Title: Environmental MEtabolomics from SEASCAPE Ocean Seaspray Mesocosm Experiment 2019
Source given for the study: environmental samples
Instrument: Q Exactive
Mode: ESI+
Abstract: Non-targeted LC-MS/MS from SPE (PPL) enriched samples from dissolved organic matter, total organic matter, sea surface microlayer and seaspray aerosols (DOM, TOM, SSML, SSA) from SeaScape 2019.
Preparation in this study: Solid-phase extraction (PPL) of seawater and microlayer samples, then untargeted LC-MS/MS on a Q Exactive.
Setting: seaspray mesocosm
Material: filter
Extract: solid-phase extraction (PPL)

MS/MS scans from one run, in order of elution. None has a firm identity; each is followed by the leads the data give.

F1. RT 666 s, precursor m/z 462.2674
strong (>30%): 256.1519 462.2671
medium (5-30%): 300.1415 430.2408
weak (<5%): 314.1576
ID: Ion formula probably C20H41NNaO9+. Another ion of the same compound would help confirm this.
Peak assignments: 256.1519 C11H23NNaO4+; 300.1415 C12H23NNaO6+; 314.1576 C13H25NNaO6+; 430.2408 C19H37NNaO8+ loss of CH4O; 462.2671 C20H41NNaO9+ precursor

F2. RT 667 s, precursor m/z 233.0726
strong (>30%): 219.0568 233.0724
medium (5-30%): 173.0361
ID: Likely [methoxy(phenyl)phosphoryl]benzene, COP(=O)(c1ccccc1)c1ccccc1 (C13H13O2P, [M+H]+).
Candidates for C13H13O2P [M+H]+, with the chance of each: [methoxy(phenyl)phosphoryl]benzene, COP(=O)(c1ccccc1)c1ccccc1, p=0.71; not listed, p=0.29
Peak assignments: 219.0568 C12H12O2P+ loss of CH2; 233.0724 C13H14O2P+ precursor

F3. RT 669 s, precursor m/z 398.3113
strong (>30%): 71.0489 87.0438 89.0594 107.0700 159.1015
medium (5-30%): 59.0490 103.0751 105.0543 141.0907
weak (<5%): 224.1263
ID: Ion formula probably C19H44NO7+.
Peak assignments: 59.0490 C3H7O+; 71.0489 C4H7O+; 87.0438 C4H7O2+; 89.0594 C4H9O2+; 103.0751 C5H11O2+; 105.0543 C4H9O3+; 107.0700 C4H11O3+; 141.0907 C8H13O2+; 159.1015 C8H15O3+

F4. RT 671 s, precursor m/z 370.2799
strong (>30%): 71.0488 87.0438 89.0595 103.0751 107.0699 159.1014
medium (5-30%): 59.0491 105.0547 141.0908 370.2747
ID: Likely formula C17H36O7 ([M+NH4]+, ion C17H40NO7+).
Peak assignments: 59.0491 C3H7O+; 71.0488 C4H7O+; 87.0438 C4H7O2+; 89.0595 C4H9O2+; 103.0751 C5H11O2+; 105.0547 C4H9O3+; 107.0699 C4H11O3+; 141.0908 C8H13O2+; 159.1014 C8H15O3+

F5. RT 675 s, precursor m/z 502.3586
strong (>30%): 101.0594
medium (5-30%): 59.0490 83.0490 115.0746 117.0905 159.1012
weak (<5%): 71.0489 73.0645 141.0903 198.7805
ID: Ion formula probably C23H52NO10+.
Peak assignments: 59.0490 C3H7O+; 71.0489 C4H7O+; 83.0490 C5H7O+; 101.0594 C5H9O2+; 115.0746 C6H11O2+; 117.0905 C6H13O2+; 141.0903 C8H13O2+; 159.1012 C8H15O3+

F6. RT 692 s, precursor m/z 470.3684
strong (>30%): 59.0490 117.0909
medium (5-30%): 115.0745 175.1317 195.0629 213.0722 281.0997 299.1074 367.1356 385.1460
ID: Likely formula C23H48O8 ([M+NH4]+, ion C23H52NO8+). Class: Organooxygen compounds. This scan alone may not settle the call.
Candidates for C23H48O8 [M+NH4]+, with the chance of each: CCOC(C)COC(C)COC(C)COC(C)COC(C)COC(C)COC(C)CO, p=0.19; CCOCC(C)OCC(C)OCC(C)OCC(C)OCC(C)OCC(C)OCC(C)O, p=0.12; not listed, p=0.69
Peak assignments: 59.0490 C3H7O+; 115.0745 C6H11O2+; 117.0909 C6H13O2+; 175.1317 C9H19O3+

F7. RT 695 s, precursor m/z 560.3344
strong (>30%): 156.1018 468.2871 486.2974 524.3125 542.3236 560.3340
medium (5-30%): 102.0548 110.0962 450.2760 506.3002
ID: Mass differences fit H2O to 542.3236, 2 H2O to 524.3125. Tentative formulas, best first: C28H51NO8P+ (score 0.88, explains 92%); C33H47NNaO5+ (score 0.10, explains 95%). If right, neutral C28H50NO8P, [M+H]+. If C28H51NO8P+: main product ions: 542.3236 C28H49NO7P+, 524.3125 C28H47NO6P+, 486.2974 C25H45NO6P+, 468.2871 C25H43NO5P+, 450.2760 C25H41NO4P+, 156.1018 C8H14NO2+, 110.0962 C7H12N+, 102.0548 C4H8NO2+. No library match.

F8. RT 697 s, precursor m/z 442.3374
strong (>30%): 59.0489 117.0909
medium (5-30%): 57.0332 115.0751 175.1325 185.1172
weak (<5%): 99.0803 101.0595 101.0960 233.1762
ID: Likely PPG (7), CC(O)COC(C)COC(C)COC(C)COC(C)COC(C)COC(C)CO (C21H44O8, [M+NH4]+).
Candidates for C21H44O8 [M+NH4]+, with the chance of each: PPG (7), CC(O)COC(C)COC(C)COC(C)COC(C)COC(C)COC(C)CO, p=0.84; CC(O)COCC(C)OCC(C)OCC(C)OCC(C)OCC(C)OCC(C)O, p=0.03; not listed, p=0.13
Peak assignments: 57.0332 C3H5O+; 59.0489 C3H7O+; 99.0803 C6H11O+; 101.0595 C5H9O2+; 115.0751 C6H11O2+; 117.0909 C6H13O2+; 175.1325 C9H19O3+; 185.1172 C10H17O3+

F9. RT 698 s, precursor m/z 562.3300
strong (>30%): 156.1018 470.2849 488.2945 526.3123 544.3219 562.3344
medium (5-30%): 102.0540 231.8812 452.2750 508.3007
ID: Tentative formulas, best first: C38H44NO3+ (score 0.65, explains 45%). If C38H44NO3+: assigned ions: 544.3219 C38H42NO2+, 508.3007 C38H38N+, 488.2945 C35H38NO+, 470.2849 C35H36N+, 156.1018 C8H14NO2+, 102.0540 C4H8NO2+. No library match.

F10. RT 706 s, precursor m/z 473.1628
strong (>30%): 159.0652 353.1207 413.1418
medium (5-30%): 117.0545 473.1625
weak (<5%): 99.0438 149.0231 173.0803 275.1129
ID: [M+Na]+ of C19H30O12; a weak lead is CC(=O)OCC(COC(C)=O)OCC(COC(COC(C)=O)COC(C)=O)OC(C)=O or something close to it.
Candidates for C19H30O12 [M+Na]+, with the chance of each: CC(=O)OCC(COC(C)=O)OCC(COC(COC(C)=O)COC(C)=O)OC(C)=O, p=0.23; CC(=O)OCC(COCC(COC(C)=O)OC(COC(C)=O)COC(C)=O)OC(C)=O, p=0.12; CC(=O)OCC(COCC(COCC(COC(C)=O)OC(C)=O)OC(C)=O)OC(C)=O (in silico), p=0.03; CC(=O)OCC(COCC(COC(C)=O)OC(C)=O)OCC(COC(C)=O)OC(C)=O (in silico), p=0.03; not listed, p=0.59
Peak assignments: 117.0545 C5H9O3+; 159.0652 C7H11O4+; 275.1129 C12H19O7+; 353.1207 C15H22NaO8+; 413.1418 C17H26NaO10+ loss of C2H4O2; 473.1625 C19H30NaO12+ precursor

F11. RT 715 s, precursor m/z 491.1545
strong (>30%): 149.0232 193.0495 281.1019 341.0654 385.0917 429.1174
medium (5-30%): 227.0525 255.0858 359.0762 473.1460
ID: [M+H]+ of C24H26O11; a weak lead is O=C(OCCO)c1ccc(C(=O)OCCOC(=O)c2ccc(C(=O)OCCOCCO)cc2)cc1 or something close to it. Class: Carboxylic acids and derivatives.
Candidates for C24H26O11 [M+H]+, with the chance of each: O=C(OCCO)c1ccc(C(=O)OCCOC(=O)c2ccc(C(=O)OCCOCCO)cc2)cc1, p=0.24; not listed, p=0.76
Peak assignments: 149.0232 C8H5O3+; 193.0495 C10H9O4+; 255.0858 C12H15O6+; 281.1019 C14H17O6+; 341.0654 C18H13O7+; 359.0762 C18H15O8+; 385.0917 C20H17O8+; 429.1174 C22H21O9+ loss of C2H6O2

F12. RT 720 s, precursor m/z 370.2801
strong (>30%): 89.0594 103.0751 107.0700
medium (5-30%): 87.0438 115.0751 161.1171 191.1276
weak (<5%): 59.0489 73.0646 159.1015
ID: Likely formula C17H36O7 ([M+NH4]+, ion C17H40NO7+).
Peak assignments: 59.0489 C3H7O+; 87.0438 C4H7O2+; 89.0594 C4H9O2+; 103.0751 C5H11O2+; 107.0700 C4H11O3+; 115.0751 C6H11O2+; 159.1015 C8H15O3+; 161.1171 C8H17O3+; 191.1276 C9H19O4+

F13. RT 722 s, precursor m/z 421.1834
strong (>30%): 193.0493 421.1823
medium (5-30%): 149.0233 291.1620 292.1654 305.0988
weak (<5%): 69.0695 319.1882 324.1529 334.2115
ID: Ion formula probably C20H30NaO8+.
Peak assignments: 69.0695 C5H9+; 149.0233 C8H5O3+; 193.0493 C10H9O4+; 305.0988 C14H18NaO6+; 319.1882 C17H28NaO4+; 421.1823 C20H30NaO8+ precursor

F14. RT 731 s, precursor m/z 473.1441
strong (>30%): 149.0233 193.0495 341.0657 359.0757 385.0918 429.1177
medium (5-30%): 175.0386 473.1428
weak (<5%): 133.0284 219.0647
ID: [M+H]+ of C24H24O10; a weak lead is O=C1OCCOCCOC(=O)c2cccc(c2)C(=O)OCCOCCOC(=O)c2cccc1c2 or something close to it.
Candidates for C24H24O10 [M+H]+, with the chance of each: O=C1OCCOCCOC(=O)c2ccc(cc2)C(=O)OCCOCCOC(=O)c2ccc1cc2, p=0.30; O=C1OCCOCCOC(=O)c2cccc(c2)C(=O)OCCOCCOC(=O)c2cccc1c2, p=0.10; O=C1OCCOCCOC(=O)c2ccccc2C(=O)OCCOCCOC(=O)c2ccccc21, p=0.05; not listed, p=0.55
Peak assignments: 149.0233 C8H5O3+; 175.0386 C10H7O3+; 193.0495 C10H9O4+; 219.0647 C12H11O4+; 341.0657 C18H13O7+; 359.0757 C18H15O8+; 385.0918 C20H17O8+ loss of C4H8O2; 429.1177 C22H21O9+ loss of C2H4O; 473.1428 C24H25O10+ precursor

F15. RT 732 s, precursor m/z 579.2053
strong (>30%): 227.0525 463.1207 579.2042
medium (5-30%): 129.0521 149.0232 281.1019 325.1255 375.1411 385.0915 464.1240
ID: Likely formula C26H36O13 ([M+Na]+, ion C26H36NaO13+). This scan alone may not settle the call.
Peak assignments: 129.0521 C4H10NaO3+; 149.0232 C8H5O3+; 227.0525 C8H12NaO6+; 281.1019 C14H17O6+; 325.1255 C14H22NaO7+; 375.1411 C18H24NaO7+; 463.1207 C20H24NaO11+; 579.2042 C26H36NaO13+ precursor

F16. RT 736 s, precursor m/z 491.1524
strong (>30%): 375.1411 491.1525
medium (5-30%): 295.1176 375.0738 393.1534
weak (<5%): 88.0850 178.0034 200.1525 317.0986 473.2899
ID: Ion formula probably C22H28NaO11+. This scan alone may not settle the call.
Peak assignments: 295.1176 C15H19O6+; 317.0986 C15H18NaO6+; 375.1411 C18H24NaO7+; 393.1534 C20H25O8+ loss of C2H3NaO3; 491.1525 C22H28NaO11+ precursor

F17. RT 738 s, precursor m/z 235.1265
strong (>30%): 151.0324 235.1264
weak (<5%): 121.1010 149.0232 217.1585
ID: Likely formula C13H18N2S ([M+H]+, ion C13H19N2S+).
Peak assignments: 121.1010 C9H13+; 151.0324 C7H7N2S+ loss of C6H12; 235.1264 C13H19N2S+ precursor

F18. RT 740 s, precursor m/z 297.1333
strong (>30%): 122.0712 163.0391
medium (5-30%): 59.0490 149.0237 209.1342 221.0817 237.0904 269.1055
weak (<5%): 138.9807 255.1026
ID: Ion formula probably C15H21O6+. This scan alone may not settle the call.
Peak assignments: 59.0490 C3H7O+; 149.0237 C8H5O3+; 163.0391 C9H7O3+

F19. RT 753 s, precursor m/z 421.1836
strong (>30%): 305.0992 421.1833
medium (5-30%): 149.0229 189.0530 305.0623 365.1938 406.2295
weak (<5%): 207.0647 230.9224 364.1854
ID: Ion formula probably C20H30NaO8+. Class: Benzene and substituted derivatives.
Candidates for C20H30O8 [M+Na]+, with the chance of each: bis[2-(2-ethoxyethoxy)ethyl] benzene-1,2-dicarboxylate, CCOCCOCCOC(=O)c1ccccc1C(=O)OCCOCCOCC, p=0.11; not listed, p=0.89
Peak assignments: 149.0229 C8H5O3+; 189.0530 C9H10NaO3+; 207.0647 C11H11O4+; 305.0623 C13H14NaO7+; 305.0992 C14H18NaO6+; 365.1938 C18H30NaO6+ loss of C2O2; 421.1833 C20H30NaO8+ precursor

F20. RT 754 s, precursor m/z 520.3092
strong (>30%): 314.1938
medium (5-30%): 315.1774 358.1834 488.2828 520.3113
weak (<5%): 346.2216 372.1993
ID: Mass differences fit CH4O to 488.2828. Tentative formulas, best first: C29H46NO5S+ (score 0.61, explains 91%); C23H47NNaO10+ (score 0.39, explains 96%). If right, neutral C29H45NO5S, [M+H]+. If C29H46NO5S+: fragments: 488.2828 C28H42NO4S+, 372.1993 C22H30NO2S+, 358.1834 C21H28NO2S+, 315.1774 C20H27OS+, 314.1938 C20H28NS+. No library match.

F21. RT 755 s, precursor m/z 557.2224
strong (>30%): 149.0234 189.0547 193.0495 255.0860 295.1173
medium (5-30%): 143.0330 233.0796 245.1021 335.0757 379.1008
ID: Ion formula probably C26H37O13+.
Peak assignments: 143.0330 C6H7O4+; 149.0234 C8H5O3+; 189.0547 C11H9O3+; 193.0495 C10H9O4+; 245.1021 C11H17O6+; 255.0860 C12H15O6+; 295.1173 C15H19O6+; 335.0757 C16H15O8+; 379.1008 C18H19O9+

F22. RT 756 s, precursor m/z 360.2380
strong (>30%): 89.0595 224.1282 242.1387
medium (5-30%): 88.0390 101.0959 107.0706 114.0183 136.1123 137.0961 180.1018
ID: Likely formula C18H33NO6 ([M+H]+, ion C18H34NO6+).
Candidates for C18H33NO6 [M+H]+, with the chance of each: CCCCOCCOCCOC(=O)NCC1(CC(=O)O)CCCCC1 (in silico), p=0.11; not listed, p=0.89
Peak assignments: 88.0390 C3H6NO2+; 89.0595 C4H9O2+; 101.0959 C6H13O+; 107.0706 C4H11O3+; 114.0183 C4H4NO3+; 136.1123 C9H14N+; 137.0961 C9H13O+; 180.1018 C10H14NO2+; 242.1387 C12H20NO4+

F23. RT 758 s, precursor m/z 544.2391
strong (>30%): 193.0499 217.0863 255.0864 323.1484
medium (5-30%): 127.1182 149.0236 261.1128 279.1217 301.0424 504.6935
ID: Likely formula C25H34O12 ([M+NH4]+, ion C25H38NO12+).
Peak assignments: 149.0236 C8H5O3+; 193.0499 C10H9O4+; 217.0863 C13H13O3+; 255.0864 C12H15O6+; 261.1128 C15H17O4+; 279.1217 C15H19O5+; 323.1484 C17H23O6+

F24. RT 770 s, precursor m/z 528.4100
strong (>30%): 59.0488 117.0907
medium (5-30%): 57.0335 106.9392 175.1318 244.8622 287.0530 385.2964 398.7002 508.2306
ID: Likely formula C26H54O9 ([M+NH4]+, ion C26H58NO9+). This scan alone may not settle the call.
Candidates for C26H54O9 [M+NH4]+, with the chance of each: CCOC(C)COC(C)COC(C)COC(C)COC(C)COC(C)COC(C)COC(C)CO, p=0.35; CCOCC(C)OCC(C)OCC(C)OCC(C)OCC(C)OCC(C)OCC(C)OCC(C)O, p=0.20; not listed, p=0.45
Peak assignments: 57.0335 C3H5O+; 59.0488 C3H7O+; 117.0907 C6H13O2+; 175.1318 C9H19O3+

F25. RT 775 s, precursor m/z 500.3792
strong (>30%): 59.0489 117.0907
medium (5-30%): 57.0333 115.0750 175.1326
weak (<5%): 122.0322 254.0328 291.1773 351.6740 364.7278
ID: Likely PPG (8), CC(O)COC(C)COC(C)COC(C)COC(C)COC(C)COC(C)COC(C)CO (C24H50O9, [M+NH4]+).
Candidates for C24H50O9 [M+NH4]+, with the chance of each: PPG (8), CC(O)COC(C)COC(C)COC(C)COC(C)COC(C)COC(C)COC(C)CO, p=0.71; CC(O)COC(C)COC(C)COC(C)COCC(C)OCC(C)OCC(C)OCC(C)O, p=0.06; not listed, p=0.23
Peak assignments: 57.0333 C3H5O+; 59.0489 C3H7O+; 115.0750 C6H11O2+; 117.0907 C6H13O2+; 175.1326 C9H19O3+

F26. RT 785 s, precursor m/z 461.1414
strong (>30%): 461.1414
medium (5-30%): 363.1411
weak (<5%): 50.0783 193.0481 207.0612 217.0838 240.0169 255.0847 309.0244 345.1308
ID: Ion formula probably C21H26NaO10+.

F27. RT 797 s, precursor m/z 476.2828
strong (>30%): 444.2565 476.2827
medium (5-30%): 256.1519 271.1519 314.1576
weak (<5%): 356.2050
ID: Mass differences fit CH4O to 444.2565. Tentative formulas, best first: C21H43NNaO9+ (score 0.51, explains 91%). If right, neutral C21H43NO9, [M+Na]+. If C21H43NNaO9+: peaks explained: 444.2565 C20H39NNaO8+, 314.1576 C13H25NNaO6+, 271.1519 C12H24NaO5+, 256.1519 C11H23NNaO4+. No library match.

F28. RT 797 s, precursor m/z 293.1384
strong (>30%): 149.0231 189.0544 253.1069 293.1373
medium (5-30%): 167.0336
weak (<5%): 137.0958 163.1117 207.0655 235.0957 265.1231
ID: Ion formula probably C16H21O5+.
Peak assignments: 149.0231 C8H5O3+; 167.0336 C8H7O4+; 189.0544 C11H9O3+; 207.0655 C11H11O4+ loss of C5H10O; 253.1069 C13H17O5+ loss of C3H4; 293.1373 C16H21O5+ precursor

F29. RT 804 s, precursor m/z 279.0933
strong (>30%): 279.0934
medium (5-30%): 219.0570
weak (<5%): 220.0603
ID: Ion formula probably C18H16OP+. This scan alone may not settle the call.

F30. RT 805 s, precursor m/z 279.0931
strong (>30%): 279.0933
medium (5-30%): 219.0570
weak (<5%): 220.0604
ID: Ion formula probably C18H16OP+. This scan alone may not settle the call.

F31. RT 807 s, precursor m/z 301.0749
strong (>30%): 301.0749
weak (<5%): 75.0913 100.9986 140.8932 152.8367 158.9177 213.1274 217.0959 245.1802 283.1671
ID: Ion formula probably C18H15NaOP+. Another ion of the same compound would help confirm this.

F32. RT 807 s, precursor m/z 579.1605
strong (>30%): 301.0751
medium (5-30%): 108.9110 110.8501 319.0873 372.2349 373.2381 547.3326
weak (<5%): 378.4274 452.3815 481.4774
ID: Ion formula probably C36H30NaO2P2+. Another ion of the same compound would help confirm this.

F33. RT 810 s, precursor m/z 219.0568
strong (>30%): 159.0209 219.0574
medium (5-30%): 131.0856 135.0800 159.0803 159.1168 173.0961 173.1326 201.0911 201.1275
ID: Ion formula probably C12H12O2P+.

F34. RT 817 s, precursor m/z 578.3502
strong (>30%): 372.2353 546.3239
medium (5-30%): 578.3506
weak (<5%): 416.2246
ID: Ion formula probably C26H53NNaO11+. Another ion of the same compound would help confirm this.
Peak assignments: 372.2353 C17H35NNaO6+; 546.3239 C25H49NNaO10+ loss of CH4O; 578.3506 C26H53NNaO11+ precursor
